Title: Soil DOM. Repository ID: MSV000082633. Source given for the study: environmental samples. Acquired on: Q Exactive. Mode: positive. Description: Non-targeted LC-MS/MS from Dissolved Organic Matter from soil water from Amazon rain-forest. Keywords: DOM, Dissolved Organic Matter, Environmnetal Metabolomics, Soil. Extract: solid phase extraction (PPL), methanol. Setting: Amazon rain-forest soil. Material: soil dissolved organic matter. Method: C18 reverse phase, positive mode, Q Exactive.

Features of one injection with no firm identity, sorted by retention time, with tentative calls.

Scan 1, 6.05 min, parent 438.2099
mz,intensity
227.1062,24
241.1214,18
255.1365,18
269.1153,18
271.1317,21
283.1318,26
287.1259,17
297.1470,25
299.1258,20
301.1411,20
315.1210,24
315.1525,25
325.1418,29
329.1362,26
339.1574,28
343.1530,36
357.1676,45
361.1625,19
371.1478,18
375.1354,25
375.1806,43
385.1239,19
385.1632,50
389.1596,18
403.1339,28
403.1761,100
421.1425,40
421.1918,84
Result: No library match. Formula: undetermined.

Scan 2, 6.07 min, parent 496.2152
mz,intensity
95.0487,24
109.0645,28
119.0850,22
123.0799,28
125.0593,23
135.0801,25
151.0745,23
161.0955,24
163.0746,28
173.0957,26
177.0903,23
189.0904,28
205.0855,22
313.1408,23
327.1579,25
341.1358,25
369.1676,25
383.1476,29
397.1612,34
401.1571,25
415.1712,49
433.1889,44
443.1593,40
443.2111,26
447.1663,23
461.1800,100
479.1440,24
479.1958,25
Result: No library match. Formula: undetermined. Small ions: 135.0801 C9H11O+, 125.0593 C7H9O2+, 123.0799 C8H11O+, 119.0850 C9H11+, 109.0645 C7H9O+, 95.0487 C6H7O+.

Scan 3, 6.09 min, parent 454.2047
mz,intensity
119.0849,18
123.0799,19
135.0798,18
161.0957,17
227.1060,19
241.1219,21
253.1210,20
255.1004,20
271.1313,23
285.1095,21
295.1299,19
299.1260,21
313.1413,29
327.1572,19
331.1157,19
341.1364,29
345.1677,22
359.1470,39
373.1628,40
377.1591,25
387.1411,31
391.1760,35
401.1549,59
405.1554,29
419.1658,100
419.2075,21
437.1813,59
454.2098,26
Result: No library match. Formula: undetermined. Small ions: 135.0798 C9H11O+, 123.0799 C8H11O+, 119.0849 C9H11+.

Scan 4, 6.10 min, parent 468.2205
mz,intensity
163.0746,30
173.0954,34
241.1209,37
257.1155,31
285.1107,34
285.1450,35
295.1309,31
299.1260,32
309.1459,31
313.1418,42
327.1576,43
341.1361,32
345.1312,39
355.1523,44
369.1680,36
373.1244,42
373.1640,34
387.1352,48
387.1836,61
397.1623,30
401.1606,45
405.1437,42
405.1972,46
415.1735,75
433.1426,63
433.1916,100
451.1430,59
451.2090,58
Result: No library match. Formula: undetermined.

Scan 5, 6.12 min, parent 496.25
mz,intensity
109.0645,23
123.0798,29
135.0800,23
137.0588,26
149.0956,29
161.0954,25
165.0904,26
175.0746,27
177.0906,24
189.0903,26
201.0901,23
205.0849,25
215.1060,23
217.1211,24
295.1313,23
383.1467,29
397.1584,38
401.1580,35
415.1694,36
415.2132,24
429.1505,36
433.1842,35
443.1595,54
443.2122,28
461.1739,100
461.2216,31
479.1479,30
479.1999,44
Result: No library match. Formula: undetermined. Small ions: 165.0904 C10H13O2+, 149.0956 C10H13O+, 135.0800 C9H11O+, 123.0798 C8H11O+, 109.0645 C7H9O+.

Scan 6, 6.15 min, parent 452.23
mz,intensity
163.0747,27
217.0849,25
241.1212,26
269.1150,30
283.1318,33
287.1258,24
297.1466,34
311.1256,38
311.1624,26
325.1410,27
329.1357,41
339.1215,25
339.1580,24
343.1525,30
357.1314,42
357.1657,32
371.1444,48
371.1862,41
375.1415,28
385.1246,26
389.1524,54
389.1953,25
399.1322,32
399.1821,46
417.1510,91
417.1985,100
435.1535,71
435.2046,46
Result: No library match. Formula: undetermined.

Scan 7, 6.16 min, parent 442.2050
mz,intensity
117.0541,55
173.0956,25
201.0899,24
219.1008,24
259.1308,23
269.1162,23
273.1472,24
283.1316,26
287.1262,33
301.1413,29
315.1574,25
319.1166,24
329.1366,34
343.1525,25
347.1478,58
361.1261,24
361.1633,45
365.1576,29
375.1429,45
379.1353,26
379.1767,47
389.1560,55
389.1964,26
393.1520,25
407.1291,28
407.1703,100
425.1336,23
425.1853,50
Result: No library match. Formula: undetermined. Small ions: 117.0541 C5H9O3+.

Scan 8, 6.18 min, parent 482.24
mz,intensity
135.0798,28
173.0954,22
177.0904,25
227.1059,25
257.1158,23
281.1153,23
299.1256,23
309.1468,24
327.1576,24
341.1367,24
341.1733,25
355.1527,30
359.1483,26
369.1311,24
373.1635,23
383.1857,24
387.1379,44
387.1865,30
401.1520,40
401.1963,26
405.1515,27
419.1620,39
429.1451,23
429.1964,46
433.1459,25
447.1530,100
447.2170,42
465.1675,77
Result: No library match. Formula: undetermined. Small ions: 135.0798 C9H11O+.

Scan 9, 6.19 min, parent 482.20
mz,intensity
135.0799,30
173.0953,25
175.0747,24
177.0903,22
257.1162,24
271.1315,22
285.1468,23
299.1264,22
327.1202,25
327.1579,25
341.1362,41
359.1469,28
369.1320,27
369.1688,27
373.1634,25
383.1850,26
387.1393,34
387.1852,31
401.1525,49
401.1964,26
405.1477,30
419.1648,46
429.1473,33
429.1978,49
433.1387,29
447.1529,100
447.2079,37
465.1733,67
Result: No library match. Formula: undetermined. Small ions: 135.0799 C9H11O+.

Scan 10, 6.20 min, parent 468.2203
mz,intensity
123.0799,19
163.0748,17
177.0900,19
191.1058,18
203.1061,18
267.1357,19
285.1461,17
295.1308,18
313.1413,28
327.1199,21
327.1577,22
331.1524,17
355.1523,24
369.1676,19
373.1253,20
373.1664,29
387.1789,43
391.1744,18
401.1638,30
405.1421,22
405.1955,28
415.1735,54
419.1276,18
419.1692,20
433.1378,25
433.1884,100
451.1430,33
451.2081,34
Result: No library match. Formula: undetermined. Small ions: 123.0799 C8H11O+.

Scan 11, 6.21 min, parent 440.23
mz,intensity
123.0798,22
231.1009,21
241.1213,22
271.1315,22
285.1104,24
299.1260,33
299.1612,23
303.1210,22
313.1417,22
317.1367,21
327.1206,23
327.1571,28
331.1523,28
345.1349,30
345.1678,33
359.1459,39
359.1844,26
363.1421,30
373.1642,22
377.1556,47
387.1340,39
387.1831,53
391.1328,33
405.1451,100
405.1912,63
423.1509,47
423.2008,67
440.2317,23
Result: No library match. Formula: undetermined. Small ions: 123.0798 C8H11O+.

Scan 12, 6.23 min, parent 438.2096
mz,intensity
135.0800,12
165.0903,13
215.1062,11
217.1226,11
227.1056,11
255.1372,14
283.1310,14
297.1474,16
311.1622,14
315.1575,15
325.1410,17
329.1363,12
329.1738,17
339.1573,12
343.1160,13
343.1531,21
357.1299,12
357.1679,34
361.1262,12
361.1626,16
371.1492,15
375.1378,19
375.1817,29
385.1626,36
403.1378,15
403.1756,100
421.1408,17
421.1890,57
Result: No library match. Formula: undetermined. Small ions: 165.0903 C10H13O2+, 135.0800 C9H11O+.

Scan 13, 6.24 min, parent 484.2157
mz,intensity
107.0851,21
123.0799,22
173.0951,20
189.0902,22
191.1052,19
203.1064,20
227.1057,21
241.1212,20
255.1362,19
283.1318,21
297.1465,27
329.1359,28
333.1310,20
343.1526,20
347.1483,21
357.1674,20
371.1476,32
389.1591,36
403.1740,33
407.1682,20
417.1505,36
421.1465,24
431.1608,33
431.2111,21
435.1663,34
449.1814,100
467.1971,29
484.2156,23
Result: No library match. Formula: undetermined. Small ions: 123.0799 C8H11O+, 107.0851 C8H11+.

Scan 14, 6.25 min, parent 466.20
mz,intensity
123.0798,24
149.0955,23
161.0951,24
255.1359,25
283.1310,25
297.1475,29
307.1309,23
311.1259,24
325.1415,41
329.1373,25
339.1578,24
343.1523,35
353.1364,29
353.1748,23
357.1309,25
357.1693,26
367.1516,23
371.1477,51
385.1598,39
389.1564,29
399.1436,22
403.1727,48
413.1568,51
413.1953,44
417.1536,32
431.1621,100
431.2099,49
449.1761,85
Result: Likely calcium adduct ion: CaC18H38N2O7S+. Confidence 0.60.

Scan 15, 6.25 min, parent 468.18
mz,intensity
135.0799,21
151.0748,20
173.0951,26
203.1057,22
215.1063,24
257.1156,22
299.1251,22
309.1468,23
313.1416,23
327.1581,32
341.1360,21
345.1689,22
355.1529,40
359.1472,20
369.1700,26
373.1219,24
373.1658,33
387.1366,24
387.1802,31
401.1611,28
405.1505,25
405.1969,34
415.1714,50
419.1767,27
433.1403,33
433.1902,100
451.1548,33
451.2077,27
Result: Reads as metal adduct ion. Confidence 0.58.

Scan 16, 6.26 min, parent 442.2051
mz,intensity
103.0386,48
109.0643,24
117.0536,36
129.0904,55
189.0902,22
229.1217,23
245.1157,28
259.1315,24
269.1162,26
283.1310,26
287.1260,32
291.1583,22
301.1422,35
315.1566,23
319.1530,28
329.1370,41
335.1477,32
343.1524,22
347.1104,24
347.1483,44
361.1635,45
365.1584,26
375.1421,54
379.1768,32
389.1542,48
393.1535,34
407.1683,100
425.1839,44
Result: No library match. Formula: undetermined. Small ions: 129.0904 C7H13O2+, 117.0536 C5H9O3+, 109.0643 C7H9O+, 103.0386 C4H7O3+.

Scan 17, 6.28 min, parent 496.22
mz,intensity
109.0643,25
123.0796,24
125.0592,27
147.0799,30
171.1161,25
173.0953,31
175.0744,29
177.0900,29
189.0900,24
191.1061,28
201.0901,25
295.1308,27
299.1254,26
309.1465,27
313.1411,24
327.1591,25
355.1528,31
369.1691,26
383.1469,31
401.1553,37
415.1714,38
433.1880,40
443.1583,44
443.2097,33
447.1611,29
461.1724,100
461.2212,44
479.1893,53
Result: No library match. Formula: undetermined. Small ions: 171.1161 C13H15+, 125.0592 C7H9O2+, 123.0796 C8H11O+, 109.0643 C7H9O+.

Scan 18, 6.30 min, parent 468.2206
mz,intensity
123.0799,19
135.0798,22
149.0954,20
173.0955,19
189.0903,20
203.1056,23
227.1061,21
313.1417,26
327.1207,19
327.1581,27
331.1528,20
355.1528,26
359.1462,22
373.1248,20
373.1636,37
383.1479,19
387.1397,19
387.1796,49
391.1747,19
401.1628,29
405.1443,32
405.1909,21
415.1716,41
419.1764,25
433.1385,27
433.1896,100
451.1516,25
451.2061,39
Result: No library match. Formula: undetermined. Small ions: 149.0954 C10H13O+, 135.0798 C9H11O+, 123.0799 C8H11O+.

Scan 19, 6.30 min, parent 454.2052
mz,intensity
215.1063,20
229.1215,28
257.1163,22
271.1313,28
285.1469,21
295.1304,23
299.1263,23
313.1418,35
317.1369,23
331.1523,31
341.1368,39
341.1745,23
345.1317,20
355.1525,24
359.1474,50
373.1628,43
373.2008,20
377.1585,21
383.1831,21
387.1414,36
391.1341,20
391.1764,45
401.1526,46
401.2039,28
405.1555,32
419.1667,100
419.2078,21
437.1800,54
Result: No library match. Formula: undetermined.
